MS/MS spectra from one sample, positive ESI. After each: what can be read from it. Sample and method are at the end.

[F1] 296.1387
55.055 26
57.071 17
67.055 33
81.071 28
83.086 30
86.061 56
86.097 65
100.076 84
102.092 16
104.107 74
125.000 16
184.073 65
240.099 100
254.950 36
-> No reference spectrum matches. Formula: undetermined. By mass alone: 104.107 C5H14NO+, 102.092 C5H12NO+, 100.076 C5H10NO+, 86.097 C5H12N+, 86.061 C4H8NO+, 83.086 C6H11+, 81.071 C6H9+, 67.055 C5H7+, 57.071 C4H9+, 55.055 C4H7+. It comes off at 6.2 min.

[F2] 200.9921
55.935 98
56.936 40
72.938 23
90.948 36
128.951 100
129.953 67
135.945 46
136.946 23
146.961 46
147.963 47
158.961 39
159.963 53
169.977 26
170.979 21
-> Reads as inorganic or metal-containing ion. It comes off at 6.2 min.

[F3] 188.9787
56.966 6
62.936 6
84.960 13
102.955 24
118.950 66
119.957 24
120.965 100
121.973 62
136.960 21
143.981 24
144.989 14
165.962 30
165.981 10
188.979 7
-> Reads as inorganic or metal-containing ion. It comes off at 6.2 min.

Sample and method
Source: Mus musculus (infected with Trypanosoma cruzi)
MS platform: Q Exactive
This injection: health: acute Chagas disease; method: polar C18, positive mode, Q Exactive; treatment: vehicle; extract: methanol (100%); material: blood plasma; latitude and longitude as deposited: 35.19 N, 97.44 W
Dataset: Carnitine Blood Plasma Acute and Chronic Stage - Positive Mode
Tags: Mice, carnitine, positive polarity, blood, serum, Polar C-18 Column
